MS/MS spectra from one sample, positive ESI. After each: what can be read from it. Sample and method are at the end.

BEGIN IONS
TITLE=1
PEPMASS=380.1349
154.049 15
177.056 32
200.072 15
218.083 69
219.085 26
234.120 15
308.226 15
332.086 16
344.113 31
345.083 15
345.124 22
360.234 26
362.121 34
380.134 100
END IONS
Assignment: Neutral losses: 2 H2O to 344.113, C6H10O5 to 218.083, C6H12O6 to 200.072, C8H13NO5 to 177.056. Ranked ion formulas (unconfirmed): C16H23NNaO8+ (score 0.16, explains 72%). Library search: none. Eluted at 1.5 min.

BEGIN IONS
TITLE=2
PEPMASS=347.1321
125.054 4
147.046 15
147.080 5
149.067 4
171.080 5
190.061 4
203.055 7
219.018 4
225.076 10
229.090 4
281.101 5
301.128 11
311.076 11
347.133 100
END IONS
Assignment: Tentative composition C15H23O9+. This ion alone may not settle the call. Eluted at 1.4 min.

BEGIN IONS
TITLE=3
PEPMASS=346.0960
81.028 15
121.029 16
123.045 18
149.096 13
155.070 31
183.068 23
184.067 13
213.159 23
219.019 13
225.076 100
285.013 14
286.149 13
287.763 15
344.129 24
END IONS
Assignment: Tentative composition C14H20NO7S+. Confidence 0.52. Eluted at 1.2 min.
Peak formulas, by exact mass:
  121.029 C7H5O2+
  123.045 C7H7O2+
  149.096 C10H13O+
  155.070 C8H11O3+
  183.068 C6H15O4S+
  225.076 C11H13O5+

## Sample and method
Organism or sample type: Citrus sinensis
Mass spectrometer: maXis 4G
Preparation in this study: Plant tissue extracted with ethanol; LC-MS on a Bruker maXis 4G QTOF, samples run in plates.
Health: Survivor
Material: Roots
Strain: Parson Brown
Genotype: rootstock: Sour Orange
Hlb disease rating: 2.5
Project: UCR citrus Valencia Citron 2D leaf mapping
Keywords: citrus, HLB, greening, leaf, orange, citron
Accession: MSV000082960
